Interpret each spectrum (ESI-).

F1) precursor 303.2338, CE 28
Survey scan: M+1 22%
57.0349 26 C3H5O-
59.0142 84 C2H3O2-
73.0287 21 C3H5O2-
87.0087 57
97.0661 24 C6H9O-
205.1973 18 C15H25- (C5H6O2 lost)
257.1046 17
259.2429 60 C19H31- (CO2 lost)
300.9585 22
303.2340 999 precursor
Tentatively the lipid FA 20:4 (C20H32O2, [M-H]-). This scan alone may not settle the call. (p = 0.56). Elutes at 7.3 min.

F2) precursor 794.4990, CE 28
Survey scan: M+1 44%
78.9586 106 O3P-
113.0612 158 C6H9O2-
140.0122 141 C2H7NO4P-
196.0378 112 C5H11NO5P-
255.2333 999 C16H31O2-
256.2357 72
281.2508 106
359.2239 123 C22H31O4-
452.2773 72 C21H43NO7P-
794.4988 977 precursor
Ion C43H73NO10P-, likely [M-H]- of C43H74NO10P; structure open. Class: Glycerophospholipids. (p = 0.95). Elutes at 7.3 min.

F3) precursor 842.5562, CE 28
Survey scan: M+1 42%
78.9587 316 O3P-
152.9961 330 C3H6O5P-
193.1237 132 C12H17O2-
255.2334 824 C16H31O2-
283.2648 651 C18H35O2-
301.2178 209 C20H29O2-
319.2287 312 C20H31O3-
347.2597 190 C22H35O3-
782.5345 999 C43H77NO9P- (C2H4O2 lost)
783.5350 161
Ion C45H81NO11P-, likely [M+HCOO]- of C44H80NO9P; structure open. Class: Glycerophospholipids. (p = 0.80). Elutes at 7.3 min.

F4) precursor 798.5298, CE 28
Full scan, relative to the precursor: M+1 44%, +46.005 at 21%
61.9883 231
140.0124 165 C2H7NO4P-
253.2182 258 C16H29O2-
255.2341 213 C16H31O2-
281.2498 314 C18H33O2-
283.2645 471 C18H35O2-
319.2288 309 C20H31O3-
337.2390 196 C20H33O4-
365.2708 526 C22H37O4-
798.5276 999 precursor
Best ion formula, uncertain: C43H77NO10P-. Class: Glycerophospholipids. (p = 0.78). Elutes at 7.4 min.

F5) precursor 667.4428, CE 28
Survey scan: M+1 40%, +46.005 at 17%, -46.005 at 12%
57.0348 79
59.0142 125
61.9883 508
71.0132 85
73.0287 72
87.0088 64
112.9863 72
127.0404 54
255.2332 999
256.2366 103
Fragments with one fitting formula: 127.0404 C6H7O3-, 87.0088 C3H3O3-, 59.0142 C2H3O2-, 57.0348 C3H5O-. Elutes at 7.4 min.

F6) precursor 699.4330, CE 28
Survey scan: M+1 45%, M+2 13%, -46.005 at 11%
61.9882 249
73.0288 35
75.0081 74 C2H3O3-
81.0342 49 C5H5O-
85.0293 36
97.0298 36
113.0248 36
255.2333 999 C16H31O2-
256.2361 63
300.9454 56
Best ion formula, uncertain: C37H63O12-. (p = 0.51). Elutes at 7.4 min.

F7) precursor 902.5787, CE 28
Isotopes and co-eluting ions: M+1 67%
78.9587 117 O3P-
112.9860 195
115.0405 82 C5H7O3-
283.2649 690 C18H35O2-
284.2676 92
351.2187 202 C20H31O5-
508.3398 99 C25H51NO7P-
842.5566 999 C45H81NO11P- (C2H4O2 lost)
843.5576 171
902.5676 276 precursor
[M+HCOO]- of C46H84NO11P; a weak lead is CCCCCCCCCCCCCCCCCC(=O)OCC(COP(=O)([O-])OCC[N+](C)(C)C)OC(=O)CCCC=CCC1C(O)CC(=O)C1C=CC(O)CCCCC or something close to it. (p = 0.52). Elutes at 7.4 min.

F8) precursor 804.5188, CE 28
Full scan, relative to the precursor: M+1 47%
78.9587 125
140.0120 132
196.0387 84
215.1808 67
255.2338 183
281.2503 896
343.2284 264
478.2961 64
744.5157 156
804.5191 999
The ion is C45H75NO9P-. Elutes at 7.4 min.

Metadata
Sample origin: Mus musculus
MS platform: Thermo Q Exactive HF hybrid Orbitrap
Study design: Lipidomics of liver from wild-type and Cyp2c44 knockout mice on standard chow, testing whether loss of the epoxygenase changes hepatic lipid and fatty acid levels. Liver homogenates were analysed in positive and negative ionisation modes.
Material: liver
Medium: standard chow diet
Project: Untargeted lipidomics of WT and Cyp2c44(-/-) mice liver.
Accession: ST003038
